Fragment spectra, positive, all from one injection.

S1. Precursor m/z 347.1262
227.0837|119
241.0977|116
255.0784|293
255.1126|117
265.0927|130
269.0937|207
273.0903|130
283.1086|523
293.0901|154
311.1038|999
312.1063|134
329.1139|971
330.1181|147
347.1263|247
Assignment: C17H19N2O6+; most likely C17H18N2O6 as [M+H]+. No structure assigned. (p = 0.87). It comes off at 3.5 min.
Structure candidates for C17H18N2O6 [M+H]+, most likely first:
- O=Cc1cc(CCC(=O)O)c(Cc2[nH]c(C=O)cc2CCC(=O)O)[nH]1 20%
- something else 80%
Peak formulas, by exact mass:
- 227.0837 = C13H11N2O2+
- 241.0977 = C14H13N2O2+
- 255.0784 = C14H11N2O3+
- 255.1126 = C15H15N2O2+
- 269.0937 = C15H13N2O3+
- 273.0903 = C14H13N2O4+
- 283.1086 = C16H15N2O3+
- 311.1038 = C17H15N2O4+
- 329.1139 = C17H17N2O5+
- 347.1263 = C17H19N2O6+ (precursor)

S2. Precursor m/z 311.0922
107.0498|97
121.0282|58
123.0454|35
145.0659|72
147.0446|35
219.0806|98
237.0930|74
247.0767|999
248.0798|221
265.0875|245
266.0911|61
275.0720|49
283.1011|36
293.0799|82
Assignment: C18H15O5+; most likely C18H14O5 as [M+H]+. No structure assigned. (p = 0.86). It comes off at 3.5 min.
Peak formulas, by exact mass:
- 107.0498 = C7H7O+
- 121.0282 = C7H5O2+
- 145.0659 = C10H9O+
- 219.0806 = C16H11O+
- 237.0930 = C16H13O2+
- 247.0767 = C17H11O2+
- 265.0875 = C17H13O3+
- 275.0720 = C18H11O3+
- 293.0799 = C18H13O4+

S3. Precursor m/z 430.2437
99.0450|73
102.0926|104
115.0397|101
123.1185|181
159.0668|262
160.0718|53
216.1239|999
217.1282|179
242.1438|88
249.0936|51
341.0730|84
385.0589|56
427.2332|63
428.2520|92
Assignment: Likely COC(=O)CCC(=O)OCCN1C(C)(C)CC(OC(=O)CCC(=O)OC)CC1(C)C (C21H35NO8, [M+H]+). (p = 0.75). It comes off at 3.5 min.
Structure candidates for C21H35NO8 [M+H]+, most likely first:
- COC(=O)CCC(=O)OCCN1C(C)(C)CC(OC(=O)CCC(=O)OC)CC1(C)C 75%
- something else 25%
Peak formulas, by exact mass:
- 99.0450 = C5H7O2+
- 102.0926 = C5H12NO+
- 115.0397 = C5H7O3+ (piece *C(=O)CCC(=O)OC)
- 123.1185 = C9H15+
- 159.0668 = C7H11O4+ (piece *CCOC(=O)CCC(=O)OC)
- 216.1239 = C10H18NO4+

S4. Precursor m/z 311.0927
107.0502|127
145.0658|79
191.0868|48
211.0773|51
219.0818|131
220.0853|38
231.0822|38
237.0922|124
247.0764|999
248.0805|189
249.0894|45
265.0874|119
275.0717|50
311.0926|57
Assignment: C18H15O5+; most likely C18H14O5 as [M+H]+. No structure assigned. (p = 0.88). It comes off at 3.5 min.
Peak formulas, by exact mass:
- 107.0502 = C7H7O+
- 145.0658 = C10H9O+
- 191.0868 = C15H11+
- 211.0773 = C14H11O2+
- 219.0818 = C16H11O+
- 237.0922 = C16H13O2+
- 247.0764 = C17H11O2+
- 249.0894 = C17H13O2+
- 265.0874 = C17H13O3+
- 275.0717 = C18H11O3+
- 311.0926 = C18H15O5+ (precursor)

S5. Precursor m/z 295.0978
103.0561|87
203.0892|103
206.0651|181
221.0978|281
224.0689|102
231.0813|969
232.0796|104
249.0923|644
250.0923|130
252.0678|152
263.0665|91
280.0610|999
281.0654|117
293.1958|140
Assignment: Ion formula C18H15O4+; adduct and structure open. A better scan would help confirm this. Some main peaks are unassigned, so the spectrum may be mixed. It comes off at 3.7 min.

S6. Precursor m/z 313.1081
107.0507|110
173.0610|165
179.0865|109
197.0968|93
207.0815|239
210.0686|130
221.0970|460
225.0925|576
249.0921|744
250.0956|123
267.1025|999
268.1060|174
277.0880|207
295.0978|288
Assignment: C18H17O5+; most likely C18H16O5 as [M+H]+. No structure assigned. (p = 0.90). It comes off at 3.8 min.
Peak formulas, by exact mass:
- 107.0507 = C7H7O+
- 173.0610 = C11H9O2+
- 179.0865 = C14H11+
- 197.0968 = C14H13O+
- 207.0815 = C15H11O+
- 221.0970 = C16H13O+
- 225.0925 = C15H13O2+
- 249.0921 = C17H13O2+
- 267.1025 = C17H15O3+
- 277.0880 = C18H13O3+
- 295.0978 = C18H15O4+

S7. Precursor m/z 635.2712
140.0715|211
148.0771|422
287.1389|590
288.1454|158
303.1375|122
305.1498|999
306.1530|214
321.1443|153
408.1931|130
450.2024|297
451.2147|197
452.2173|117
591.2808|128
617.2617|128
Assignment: C33H39N4O9+; most likely C33H38N4O9 as [M+H]+. No structure assigned. Class: Tetrapyrroles and derivatives. (p = 0.90). It comes off at 3.8 min.
Peak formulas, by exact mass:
- 140.0715 = C7H10NO2+
- 148.0771 = C9H10NO+
- 288.1454 = C13H22NO6+
- 450.2024 = C25H28N3O5+
- 591.2808 = C32H39N4O7+
- 617.2617 = C33H37N4O8+

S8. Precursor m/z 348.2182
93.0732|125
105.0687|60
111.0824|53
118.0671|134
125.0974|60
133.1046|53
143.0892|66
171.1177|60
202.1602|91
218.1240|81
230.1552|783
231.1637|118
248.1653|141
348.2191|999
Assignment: Best ion formula, uncertain: C20H30NO4+. A better scan would help confirm this. (p = 0.71). It comes off at 3.9 min.
Peak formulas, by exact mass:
- 105.0687 = C8H9+
- 111.0824 = C7H11O+
- 118.0671 = C8H8N+
- 125.0974 = C8H13O+
- 171.1177 = C13H15+
- 202.1602 = C14H20N+
- 230.1552 = C15H20NO+
- 248.1653 = C15H22NO2+
- 348.2191 = C20H30NO4+ (precursor)

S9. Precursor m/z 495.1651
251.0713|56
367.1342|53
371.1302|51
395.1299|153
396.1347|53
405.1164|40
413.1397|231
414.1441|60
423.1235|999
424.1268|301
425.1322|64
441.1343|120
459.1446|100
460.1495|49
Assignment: Best ion formula, uncertain: C27H27O9+. (p = 0.52). It comes off at 3.9 min.
Peak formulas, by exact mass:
- 251.0713 = C16H11O3+
- 367.1342 = C25H19O3+
- 371.1302 = C24H19O4+
- 395.1299 = C26H19O4+
- 413.1397 = C26H21O5+
- 423.1235 = C27H19O5+
- 441.1343 = C27H21O6+
- 459.1446 = C27H23O7+

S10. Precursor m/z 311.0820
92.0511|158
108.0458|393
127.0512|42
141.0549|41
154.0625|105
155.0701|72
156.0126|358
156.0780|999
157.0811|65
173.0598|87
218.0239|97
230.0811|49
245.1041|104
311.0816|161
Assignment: Likely Sulfadimethoxine, COc1cc(NS(=O)(=O)c2ccc(N)cc2)nc(OC)n1 (C12H14N4O4S, [M+H]+). Class: Benzene and substituted derivatives. (p = 0.79). It comes off at 3.9 min.
Structure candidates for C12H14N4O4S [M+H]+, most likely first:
- Sulfadimethoxine, COc1cc(NS(=O)(=O)c2ccc(N)cc2)nc(OC)n1 79%
- sulphamoprine, COc1cc(OC)nc(NS(=O)(=O)c2ccc(N)cc2)n1 9%
- Sulfadoxine, COc1ncnc(NS(=O)(=O)c2ccc(N)cc2)c1OC 5%
- something else 7%
Peak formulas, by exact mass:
- 92.0511 = C6H6N+ (piece *c1ccc(N)cc1)
- 108.0458 = C6H6NO+
- 127.0512 = C5H7N2O2+
- 141.0549 = C7H9O3+
- 154.0625 = C6H8N3O2+ (piece *Nc1cc(OC)nc(OC)n1)
- 155.0701 = C8H11O3+
- 156.0126 = C6H6NO2S+ (piece *S(=O)(=O)c1ccc(N)cc1)
- 156.0780 = C6H10N3O2+ (piece *Nc1cc(OC)nc(OC)n1)
- 218.0239 = C6H8N3O4S+ (piece *S(=O)(=O)Nc1cc(OC)nc(OC)n1)
- 245.1041 = C12H13N4O2+
- 311.0816 = C12H15N4O4S+ (precursor)

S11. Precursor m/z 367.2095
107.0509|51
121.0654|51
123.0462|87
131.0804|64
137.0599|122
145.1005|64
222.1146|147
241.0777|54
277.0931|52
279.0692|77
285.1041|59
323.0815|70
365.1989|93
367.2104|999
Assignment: Best ion formula, uncertain: C18H32NaO6+. A better scan would help confirm this. It comes off at 4.0 min.

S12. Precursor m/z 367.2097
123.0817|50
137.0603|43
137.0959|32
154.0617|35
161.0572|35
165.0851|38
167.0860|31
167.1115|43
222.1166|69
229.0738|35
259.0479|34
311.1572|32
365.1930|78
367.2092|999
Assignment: Best ion formula, uncertain: C18H32NaO6+. A better scan would help confirm this. It comes off at 4.0 min.

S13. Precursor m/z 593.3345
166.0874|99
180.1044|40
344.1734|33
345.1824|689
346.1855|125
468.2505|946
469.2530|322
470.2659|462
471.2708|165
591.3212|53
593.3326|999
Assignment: [M+H]+ of C33H44N4O6; best candidate, uncertain: Urobilinogen, CCC1=C(C)C(Cc2[nH]c(Cc3[nH]c(CC4NC(=O)C(C)=C4CC)c(C)c3CCC(=O)O)c(CCC(=O)O)c2C)NC1=O. (p = 0.58). It comes off at 4.1 min.
Structure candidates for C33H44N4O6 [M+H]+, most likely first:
- Urobilinogen, CCC1=C(C)C(Cc2[nH]c(Cc3[nH]c(CC4NC(=O)C(C)=C4CC)c(C)c3CCC(=O)O)c(CCC(=O)O)c2C)NC1=O 58%
- CCC=C(C)C(Cc1[nH]c(C=C2N=C(CC3NC(=O)C(C)=C3CC)C(C)=C2CCC(=O)O)c(CCC(=O)O)c1C)NC=O 4%
- CCC1=C(C)C(Cc2[nH]c(Cc3[nH]c(CC4NC(=O)C(CC)=C4C)c(C)c3CCC(=O)O)c(CCC(=O)O)c2C)NC1=O 4%
- something else 34%
Peak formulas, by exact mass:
- 166.0874 = C9H12NO2+
- 180.1044 = C10H14NO2+
- 593.3326 = C33H45N4O6+ (precursor)

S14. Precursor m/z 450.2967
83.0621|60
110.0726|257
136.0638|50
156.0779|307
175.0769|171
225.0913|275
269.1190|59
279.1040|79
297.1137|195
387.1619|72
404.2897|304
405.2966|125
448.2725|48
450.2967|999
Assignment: Best ion formula, uncertain: C24H40N3O5+. A better scan would help confirm this. (p = 0.82). It comes off at 4.3 min.
Peak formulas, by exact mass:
- 83.0621 = C4H7N2+
- 110.0726 = C5H8N3+
- 156.0779 = C6H10N3O2+
- 175.0769 = C11H11O2+
- 225.0913 = C15H13O2+
- 404.2897 = C23H38N3O3+
- 450.2967 = C24H40N3O5+ (precursor)

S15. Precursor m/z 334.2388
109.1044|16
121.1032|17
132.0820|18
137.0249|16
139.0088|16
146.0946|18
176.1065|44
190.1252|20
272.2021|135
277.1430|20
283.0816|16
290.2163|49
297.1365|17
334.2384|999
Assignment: Best ion formula, uncertain: C20H32NO3+. (p = 0.61). It comes off at 4.3 min.
Peak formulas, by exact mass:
- 121.1032 = C9H13+
- 132.0820 = C9H10N+
- 137.0249 = C7H5O3+
- 176.1065 = C11H14NO+
- 190.1252 = C12H16NO+
- 272.2021 = C18H26NO+
- 334.2384 = C20H32NO3+ (precursor)

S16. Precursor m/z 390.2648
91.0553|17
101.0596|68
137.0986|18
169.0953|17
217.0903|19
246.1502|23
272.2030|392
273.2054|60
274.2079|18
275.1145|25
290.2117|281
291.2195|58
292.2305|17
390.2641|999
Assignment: C23H36NO4+; most likely C23H35NO4 as [M+H]+. No structure assigned. (p = 0.79). It comes off at 4.5 min.
Peak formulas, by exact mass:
- 91.0553 = C7H7+
- 101.0596 = C5H9O2+
- 246.1502 = C15H20NO2+
- 272.2030 = C18H26NO+
- 290.2117 = C18H28NO2+
- 292.2305 = C18H30NO2+
- 390.2641 = C23H36NO4+ (precursor)

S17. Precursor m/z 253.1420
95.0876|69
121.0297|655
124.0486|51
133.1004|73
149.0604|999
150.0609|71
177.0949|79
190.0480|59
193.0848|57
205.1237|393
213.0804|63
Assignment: Ion formula C12H22NaO4+; adduct and structure open. Another ion of the same compound would help confirm this. It comes off at 4.8 min.

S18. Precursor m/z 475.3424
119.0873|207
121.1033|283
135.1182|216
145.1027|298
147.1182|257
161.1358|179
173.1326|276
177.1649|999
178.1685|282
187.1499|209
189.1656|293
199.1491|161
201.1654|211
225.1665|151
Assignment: C29H47O5+; most likely C29H46O5 as [M+H]+. No structure assigned. (p = 0.90). It comes off at 5.1 min.
Peak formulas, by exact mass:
- 119.0873 = C9H11+
- 121.1033 = C9H13+
- 135.1182 = C10H15+
- 145.1027 = C11H13+
- 147.1182 = C11H15+
- 173.1326 = C13H17+
- 177.1649 = C13H21+
- 187.1499 = C14H19+
- 189.1656 = C14H21+
- 199.1491 = C15H19+
- 201.1654 = C15H21+
- 225.1665 = C17H21+

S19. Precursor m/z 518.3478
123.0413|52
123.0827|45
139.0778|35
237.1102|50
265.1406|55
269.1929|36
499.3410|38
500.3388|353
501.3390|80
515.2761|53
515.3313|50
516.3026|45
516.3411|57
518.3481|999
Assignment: Best ion formula, uncertain: C30H48NO6+. A better scan would help confirm this. (p = 0.75). It comes off at 5.2 min.
Peak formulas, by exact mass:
- 123.0827 = C8H11O+
- 139.0778 = C8H11O2+
- 269.1929 = C19H25O+
- 500.3388 = C30H46NO5+
- 518.3481 = C30H48NO6+ (precursor)

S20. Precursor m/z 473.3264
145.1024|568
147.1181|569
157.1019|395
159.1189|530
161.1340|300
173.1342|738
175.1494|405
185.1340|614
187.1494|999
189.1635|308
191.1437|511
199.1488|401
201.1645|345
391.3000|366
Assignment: C29H45O5+; most likely C29H44O5 as [M+H]+. No structure assigned. (p = 0.82). It comes off at 5.2 min.
Peak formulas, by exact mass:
- 145.1024 = C11H13+
- 147.1181 = C11H15+
- 157.1019 = C12H13+
- 159.1189 = C12H15+
- 161.1340 = C12H17+
- 173.1342 = C13H17+
- 175.1494 = C13H19+
- 185.1340 = C14H17+
- 187.1494 = C14H19+
- 189.1635 = C14H21+
- 191.1437 = C13H19O+
- 199.1488 = C15H19+
- 201.1645 = C15H21+
- 391.3000 = C28H39O+

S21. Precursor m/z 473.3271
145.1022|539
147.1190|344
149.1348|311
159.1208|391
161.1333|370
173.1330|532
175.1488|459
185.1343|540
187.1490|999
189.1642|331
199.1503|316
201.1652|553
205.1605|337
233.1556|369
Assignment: C29H45O5+; most likely C29H44O5 as [M+H]+. No structure assigned. (p = 0.83). It comes off at 5.3 min.
Peak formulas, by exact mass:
- 145.1022 = C11H13+
- 147.1190 = C11H15+
- 149.1348 = C11H17+
- 161.1333 = C12H17+
- 173.1330 = C13H17+
- 175.1488 = C13H19+
- 185.1343 = C14H17+
- 187.1490 = C14H19+
- 189.1642 = C14H21+
- 199.1503 = C15H19+
- 201.1652 = C15H21+
- 205.1605 = C14H21O+
- 233.1556 = C15H21O2+

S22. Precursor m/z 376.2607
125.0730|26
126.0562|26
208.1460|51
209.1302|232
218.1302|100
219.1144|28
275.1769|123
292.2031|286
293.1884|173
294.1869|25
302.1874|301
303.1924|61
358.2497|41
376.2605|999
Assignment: Likely CC(C)(C)C(=O)Nc1cc(NC(=O)C(C)(C)C)cc(NC(=O)C(C)(C)C)c1 (C21H33N3O3, [M+H]+). Class: Benzene and substituted derivatives. (p = 0.70). It comes off at 5.6 min.
Structure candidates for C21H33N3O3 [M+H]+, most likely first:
- CC(C)(C)C(=O)Nc1cc(NC(=O)C(C)(C)C)cc(NC(=O)C(C)(C)C)c1 70%
- something else 30%
Peak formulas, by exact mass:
- 125.0730 = C6H9N2O+
- 126.0562 = C6H8NO2+
- 208.1460 = C11H18N3O+
- 209.1302 = C11H17N2O2+
- 218.1302 = C12H16N3O+
- 219.1144 = C12H15N2O2+
- 275.1769 = C16H23N2O2+ (piece *c1cc(NC(=O)C(C)(C)C)cc(NC(=O)C(C)(C)C)c1)
- 292.2031 = C16H26N3O2+ (piece *Nc1cc(NC(=O)C(C)(C)C)cc(NC(=O)C(C)(C)C)c1)
- 294.1869 = C20H24NO+
- 302.1874 = C17H24N3O2+
- 358.2497 = C21H32N3O2+
- 376.2605 = C21H34N3O3+ (precursor)

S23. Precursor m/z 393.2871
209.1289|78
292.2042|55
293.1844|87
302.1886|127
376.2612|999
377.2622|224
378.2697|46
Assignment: [M+NH4]+ of C21H33N3O3; best candidate, uncertain: CC(C)(C)C(=O)Nc1cc(NC(=O)C(C)(C)C)cc(NC(=O)C(C)(C)C)c1. Class: Benzene and substituted derivatives. (p = 0.67). It comes off at 5.6 min.
Structure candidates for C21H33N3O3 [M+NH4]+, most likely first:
- CC(C)(C)C(=O)Nc1cc(NC(=O)C(C)(C)C)cc(NC(=O)C(C)(C)C)c1 67%
- N-[3,5-bis(2-methylbutanoylamino)phenyl]-2-methylbutanamide, CCC(C)C(=O)Nc1cc(NC(=O)C(C)CC)cc(NC(=O)C(C)CC)c1 5%
- something else 28%
Peak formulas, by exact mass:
- 209.1289 = C11H17N2O2+
- 292.2042 = C16H26N3O2+
- 293.1844 = C16H25N2O3+
- 376.2612 = C21H34N3O3+

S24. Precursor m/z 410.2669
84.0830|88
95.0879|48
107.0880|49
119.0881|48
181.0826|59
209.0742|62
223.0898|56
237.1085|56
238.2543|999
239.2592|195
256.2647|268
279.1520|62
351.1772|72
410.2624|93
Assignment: Probably LPE O-14:1, C19H40NO6P, as [M+H]+. (p = 0.89). It comes off at 6.0 min.
Peak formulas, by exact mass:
- 238.2543 = C16H32N+
- 256.2647 = C16H34NO+

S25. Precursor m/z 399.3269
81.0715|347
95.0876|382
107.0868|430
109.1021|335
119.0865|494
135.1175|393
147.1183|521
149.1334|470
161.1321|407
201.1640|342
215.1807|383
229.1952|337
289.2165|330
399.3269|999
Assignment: Best ion formula, uncertain: C27H43O2+. (p = 0.79). It comes off at 6.9 min.
Peak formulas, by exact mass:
- 81.0715 = C6H9+
- 95.0876 = C7H11+
- 107.0868 = C8H11+
- 109.1021 = C8H13+
- 119.0865 = C9H11+
- 135.1175 = C10H15+
- 147.1183 = C11H15+
- 149.1334 = C11H17+
- 161.1321 = C12H17+
- 201.1640 = C15H21+
- 215.1807 = C16H23+
- 229.1952 = C17H25+
- 289.2165 = C19H29O2+
- 399.3269 = C27H43O2+ (precursor)

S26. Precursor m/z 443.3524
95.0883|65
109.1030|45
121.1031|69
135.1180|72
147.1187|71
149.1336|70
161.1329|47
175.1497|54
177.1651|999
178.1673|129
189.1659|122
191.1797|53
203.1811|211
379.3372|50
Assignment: C29H47O3+; most likely C29H46O3 as [M+H]+. No structure assigned. Class: Prenol lipids. (p = 0.86). It comes off at 7.4 min.
Peak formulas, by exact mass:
- 109.1030 = C8H13+
- 121.1031 = C9H13+
- 135.1180 = C10H15+
- 147.1187 = C11H15+
- 149.1336 = C11H17+
- 161.1329 = C12H17+
- 175.1497 = C13H19+
- 177.1651 = C13H21+
- 189.1659 = C14H21+
- 191.1797 = C14H23+
- 203.1811 = C15H23+
- 379.3372 = C28H43+

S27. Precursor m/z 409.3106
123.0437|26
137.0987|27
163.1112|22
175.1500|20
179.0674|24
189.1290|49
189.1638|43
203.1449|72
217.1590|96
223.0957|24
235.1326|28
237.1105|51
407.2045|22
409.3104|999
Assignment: C28H41O2+; most likely C28H40O2 as [M+H]+. No structure assigned. (p = 0.71). It comes off at 7.7 min.
Structure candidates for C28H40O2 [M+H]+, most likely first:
- CC1CC(=O)CC2(C)C1CCC1(C)C2CC=C2C3=C(CCC(C)(C)C3=O)CCC21C 44%
- CC1(C)CC(=O)C2=C(C1)C1=CCC3C(C)(CCC4C(C)(C)C(=O)CCC43C)C1CC2 6%
- something else 50%
Peak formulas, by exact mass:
- 163.1112 = C11H15O+
- 175.1500 = C13H19+
- 189.1290 = C13H17O+
- 189.1638 = C14H21+
- 203.1449 = C14H19O+
- 217.1590 = C15H21O+
- 409.3104 = C28H41O2+ (precursor)

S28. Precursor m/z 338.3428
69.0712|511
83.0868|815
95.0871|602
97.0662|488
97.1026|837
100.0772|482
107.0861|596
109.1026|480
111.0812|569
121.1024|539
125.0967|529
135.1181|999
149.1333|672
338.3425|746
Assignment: Tentatively the lipid FA 22:1 amide (C22H43NO, [M+H]+). (p = 0.50). It comes off at 9.1 min.
Peak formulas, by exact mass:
- 69.0712 = C5H9+
- 83.0868 = C6H11+
- 95.0871 = C7H11+
- 97.0662 = C6H9O+
- 97.1026 = C7H13+
- 100.0772 = C5H10NO+
- 107.0861 = C8H11+
- 109.1026 = C8H13+
- 111.0812 = C7H11O+
- 121.1024 = C9H13+
- 125.0967 = C8H13O+
- 135.1181 = C10H15+
- 149.1333 = C11H17+
- 338.3425 = C22H44NO+ (precursor)

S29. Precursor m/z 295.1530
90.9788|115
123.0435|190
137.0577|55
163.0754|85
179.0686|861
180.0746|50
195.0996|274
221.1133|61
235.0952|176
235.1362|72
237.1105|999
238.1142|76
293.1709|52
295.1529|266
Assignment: Best ion formula, uncertain: C14H24NaO5+. (p = 0.80). It comes off at 9.5 min.
Structure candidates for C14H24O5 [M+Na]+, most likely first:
- 1,2-bis[(4S)-2,2-dimethyl-1,3-dioxolan-4-yl]but-3-en-2-ol, C=CC(O)(CC1COC(C)(C)O1)C1COC(C)(C)O1 16%
- something else 84%
Peak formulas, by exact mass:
- 90.9788 = C3NaO2+
- 137.0577 = C6H10NaO2+
- 163.0754 = C8H12NaO2+
- 179.0686 = C8H12NaO3+
- 195.0996 = C9H16NaO3+
- 221.1133 = C11H18NaO3+
- 235.0952 = C11H16NaO4+
- 235.1362 = C14H19O3+
- 295.1529 = C14H24NaO5+ (precursor)

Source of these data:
Sample origin: Ceratotherium simum simum
Mass spectrometer: maXis
Study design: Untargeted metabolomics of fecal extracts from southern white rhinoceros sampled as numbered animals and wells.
Sample: material: feces; method: C18 RP-UHPLC, positive mode, Bruker maXis Impact; extract: methanol
Data set: SD Zoo - TheWilds - Maxis
Repository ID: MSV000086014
